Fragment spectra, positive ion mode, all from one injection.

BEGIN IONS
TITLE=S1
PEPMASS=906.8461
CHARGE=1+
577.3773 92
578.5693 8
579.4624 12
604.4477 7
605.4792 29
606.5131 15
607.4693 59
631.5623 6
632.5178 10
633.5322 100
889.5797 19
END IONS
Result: Ion formula probably C57H112NO6+. A better scan would help confirm this. Much of the strong signal is not assigned to this ion. RT 1707 s.

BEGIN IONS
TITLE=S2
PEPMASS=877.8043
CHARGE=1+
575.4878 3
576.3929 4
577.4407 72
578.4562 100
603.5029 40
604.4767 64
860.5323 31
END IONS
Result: Ion formula probably C55H106NO6+. What was isolated is the M+1 isotope of that ion. RT 1640 s.

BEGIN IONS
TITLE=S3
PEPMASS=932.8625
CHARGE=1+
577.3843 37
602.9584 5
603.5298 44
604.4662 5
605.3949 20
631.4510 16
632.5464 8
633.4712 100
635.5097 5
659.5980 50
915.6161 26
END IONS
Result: Ion formula C59H114NO6+; adduct and structure open. Much of the strong signal is not assigned to this ion. RT 1715 s.

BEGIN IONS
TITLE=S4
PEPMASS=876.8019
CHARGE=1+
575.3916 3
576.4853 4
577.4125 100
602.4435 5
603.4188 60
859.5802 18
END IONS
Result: Ion formula probably C55H106NO6+. Much of the strong signal is not assigned to this ion. RT 1674 s.

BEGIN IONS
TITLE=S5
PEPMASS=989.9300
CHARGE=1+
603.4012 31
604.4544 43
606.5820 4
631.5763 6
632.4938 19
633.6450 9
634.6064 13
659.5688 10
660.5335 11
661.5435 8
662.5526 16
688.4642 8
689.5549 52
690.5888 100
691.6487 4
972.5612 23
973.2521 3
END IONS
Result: Ion formula probably C63H122NO6+. What was isolated is the M+1 isotope of that ion. RT 1730 s.

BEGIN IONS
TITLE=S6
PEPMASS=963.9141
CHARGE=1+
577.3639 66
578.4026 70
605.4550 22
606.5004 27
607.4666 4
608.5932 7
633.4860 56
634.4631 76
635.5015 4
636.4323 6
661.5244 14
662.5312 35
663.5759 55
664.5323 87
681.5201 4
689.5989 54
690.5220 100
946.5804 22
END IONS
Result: Ion formula probably C61H120NO6+. What was isolated is the M+1 isotope of that ion. RT 1691 s.

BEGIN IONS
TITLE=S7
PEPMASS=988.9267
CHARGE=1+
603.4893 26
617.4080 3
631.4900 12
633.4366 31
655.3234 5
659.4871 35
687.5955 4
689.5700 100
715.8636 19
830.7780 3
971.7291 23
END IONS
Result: Ion formula probably C63H122NO6+. Much of the strong signal is not assigned to this ion. RT 1686 s.

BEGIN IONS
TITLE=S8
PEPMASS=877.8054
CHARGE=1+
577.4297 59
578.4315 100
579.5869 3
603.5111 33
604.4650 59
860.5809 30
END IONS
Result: Ion formula probably C55H106NO6+. What was isolated is the M+1 isotope of that ion. RT 1705 s.

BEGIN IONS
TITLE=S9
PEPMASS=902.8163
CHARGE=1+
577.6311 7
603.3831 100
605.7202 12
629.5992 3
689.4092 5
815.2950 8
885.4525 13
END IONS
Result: Ion formula probably C57H108NO6+. Much of the strong signal is not assigned to this ion. RT 1652 s.

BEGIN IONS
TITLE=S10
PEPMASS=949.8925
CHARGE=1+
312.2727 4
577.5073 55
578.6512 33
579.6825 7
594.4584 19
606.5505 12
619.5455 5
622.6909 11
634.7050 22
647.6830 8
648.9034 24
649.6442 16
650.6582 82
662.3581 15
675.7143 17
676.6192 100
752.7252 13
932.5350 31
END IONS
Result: Ion formula probably C59H117N2O6+. Another ion of the same compound would help confirm this. RT 1639 s.
Fragment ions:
- m/z 606.5505 C38H72NO4+
- m/z 622.6909 C42H88NO+
- m/z 647.6830 C43H87N2O+
- m/z 649.6442 C43H85O3+
- m/z 675.7143 C45H91N2O+
- m/z 676.6192 C43H82NO4+

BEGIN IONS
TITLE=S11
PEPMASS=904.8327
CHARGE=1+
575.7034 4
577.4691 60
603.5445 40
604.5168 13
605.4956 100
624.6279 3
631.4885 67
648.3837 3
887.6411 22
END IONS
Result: Ion formula probably C57H110NO6+. RT 1706 s.

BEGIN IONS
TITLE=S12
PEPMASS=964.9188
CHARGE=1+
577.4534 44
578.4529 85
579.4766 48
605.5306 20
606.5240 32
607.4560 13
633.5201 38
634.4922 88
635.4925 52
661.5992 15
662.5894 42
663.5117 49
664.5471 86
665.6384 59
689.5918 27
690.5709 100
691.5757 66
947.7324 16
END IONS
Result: Ion formula probably C61H120NO6+. What was isolated is the M+2 isotope of that ion. RT 1694 s.

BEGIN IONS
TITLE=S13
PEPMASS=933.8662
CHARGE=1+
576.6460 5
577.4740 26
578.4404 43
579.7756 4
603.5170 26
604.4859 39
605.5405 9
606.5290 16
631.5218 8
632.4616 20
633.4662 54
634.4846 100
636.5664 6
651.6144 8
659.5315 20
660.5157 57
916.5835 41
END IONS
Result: Ion formula probably C59H114NO6+. What was isolated is the M+1 isotope of that ion. RT 1699 s.

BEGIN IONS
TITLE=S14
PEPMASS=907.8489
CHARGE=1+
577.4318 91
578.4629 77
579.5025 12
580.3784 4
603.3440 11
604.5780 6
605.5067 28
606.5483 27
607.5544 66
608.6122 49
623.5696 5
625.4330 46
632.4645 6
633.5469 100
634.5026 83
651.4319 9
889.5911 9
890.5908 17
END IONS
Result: Ion formula probably C57H112NO6+. What was isolated is the M+1 isotope of that ion. RT 1671 s.

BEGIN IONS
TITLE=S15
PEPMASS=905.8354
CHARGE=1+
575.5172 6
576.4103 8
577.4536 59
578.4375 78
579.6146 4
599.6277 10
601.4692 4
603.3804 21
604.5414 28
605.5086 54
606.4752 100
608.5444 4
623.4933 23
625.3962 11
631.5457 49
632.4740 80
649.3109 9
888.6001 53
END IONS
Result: Ion formula probably C57H110NO6+. What was isolated is the M+1 isotope of that ion. RT 1679 s.

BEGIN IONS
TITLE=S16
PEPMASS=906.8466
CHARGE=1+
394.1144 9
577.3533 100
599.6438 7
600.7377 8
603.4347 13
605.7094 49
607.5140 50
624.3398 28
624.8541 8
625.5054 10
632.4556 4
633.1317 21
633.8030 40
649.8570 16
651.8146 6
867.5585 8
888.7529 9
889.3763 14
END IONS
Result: Ion formula C57H112NO6+; adduct and structure open. A better scan would help confirm this. Much of the strong signal is not assigned to this ion. RT 1638 s.

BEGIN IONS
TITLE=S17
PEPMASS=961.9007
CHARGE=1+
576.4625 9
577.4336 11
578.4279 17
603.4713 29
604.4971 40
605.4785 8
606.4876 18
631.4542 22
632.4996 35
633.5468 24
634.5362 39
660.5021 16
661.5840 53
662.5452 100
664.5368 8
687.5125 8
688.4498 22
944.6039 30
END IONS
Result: Ion formula probably C61H118NO6+. What was isolated is the M+1 isotope of that ion. RT 1649 s.

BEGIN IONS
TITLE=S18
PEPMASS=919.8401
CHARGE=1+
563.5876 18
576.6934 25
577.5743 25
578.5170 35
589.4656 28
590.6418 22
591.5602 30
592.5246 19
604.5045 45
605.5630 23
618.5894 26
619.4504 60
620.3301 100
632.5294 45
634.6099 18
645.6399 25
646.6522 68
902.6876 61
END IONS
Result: Ion formula probably C57H111N2O6+. Another ion of the same compound would help confirm this. RT 1663 s.
Fragment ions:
- m/z 563.5876 C37H75N2O+
- m/z 578.5170 C36H68NO4+
- m/z 592.5246 C37H70NO4+
- m/z 605.5630 C38H73N2O3+
- m/z 634.6099 C41H80NO3+
- m/z 646.6522 C43H84NO2+

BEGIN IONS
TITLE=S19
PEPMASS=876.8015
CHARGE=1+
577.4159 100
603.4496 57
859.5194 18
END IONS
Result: Ion formula probably C55H106NO6+. A better scan would help confirm this. Much of the strong signal is not assigned to this ion. RT 1740 s.

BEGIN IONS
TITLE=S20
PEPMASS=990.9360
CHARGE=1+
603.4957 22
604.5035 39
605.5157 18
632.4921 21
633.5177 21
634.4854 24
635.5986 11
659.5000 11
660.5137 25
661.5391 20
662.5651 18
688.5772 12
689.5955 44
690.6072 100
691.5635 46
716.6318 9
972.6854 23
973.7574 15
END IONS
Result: Ion formula probably C63H122NO6+. What was isolated is the M+2 isotope of that ion. RT 1684 s.

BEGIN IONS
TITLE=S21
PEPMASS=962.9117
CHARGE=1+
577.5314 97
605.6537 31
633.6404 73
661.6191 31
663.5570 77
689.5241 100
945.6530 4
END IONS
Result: Ion formula probably C61H120NO6+. RT 1740 s.

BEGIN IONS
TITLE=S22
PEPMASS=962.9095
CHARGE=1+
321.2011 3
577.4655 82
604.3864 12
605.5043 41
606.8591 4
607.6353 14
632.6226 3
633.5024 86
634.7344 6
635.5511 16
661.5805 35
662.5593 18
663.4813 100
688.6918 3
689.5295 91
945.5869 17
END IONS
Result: Ion formula probably C61H120NO6+. Much of the strong signal is not assigned to this ion. RT 1670 s.

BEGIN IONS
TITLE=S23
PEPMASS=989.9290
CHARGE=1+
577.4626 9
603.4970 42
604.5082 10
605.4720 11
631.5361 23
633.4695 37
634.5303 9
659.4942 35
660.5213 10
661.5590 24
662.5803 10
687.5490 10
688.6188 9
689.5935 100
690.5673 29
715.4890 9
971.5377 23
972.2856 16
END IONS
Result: Ion formula probably C63H122NO6+. What was isolated is the M+1 isotope of that ion. RT 1661 s.

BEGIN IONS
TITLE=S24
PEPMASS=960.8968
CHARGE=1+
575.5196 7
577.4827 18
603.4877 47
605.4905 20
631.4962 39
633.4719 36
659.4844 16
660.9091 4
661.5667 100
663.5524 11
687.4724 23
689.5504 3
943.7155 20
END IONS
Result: Ion formula probably C61H118NO6+. A better scan would help confirm this. Much of the strong signal is not assigned to this ion. RT 1645 s.

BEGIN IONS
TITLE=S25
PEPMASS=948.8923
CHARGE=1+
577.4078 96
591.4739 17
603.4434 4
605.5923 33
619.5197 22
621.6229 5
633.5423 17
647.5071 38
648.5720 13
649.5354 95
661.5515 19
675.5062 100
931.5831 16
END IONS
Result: Ion formula probably C60H118NO6+. Much of the strong signal is not assigned to this ion. RT 1657 s.

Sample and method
Sample origin: Mus musculus
Mass spectrometer: LTQ-FT Thermo Scientific
Preparation in this study: Lipid droplets isolated from mouse liver, lipids extracted, diluted 1:50 for TG and 1:3 for phospholipids; reverse-phase C18 UHPLC (Hypersil GOLD) with positive ESI on LTQ-FT Ultra.
Study design: Lipid droplets were isolated from hepatocytes of mice that were fed normal chow, fasted, or fed a high-fat diet. Lipidomic profiles of triacylglycerols and phospholipids were compared to see how nutritional stress changes the lipid droplet lipidome.
Run details: method: phospholipid positive mode LC-MS, FT-ICR; genotype: wild type; treatment: fed high-fat diet; material: hepatocyte lipid droplets
Project: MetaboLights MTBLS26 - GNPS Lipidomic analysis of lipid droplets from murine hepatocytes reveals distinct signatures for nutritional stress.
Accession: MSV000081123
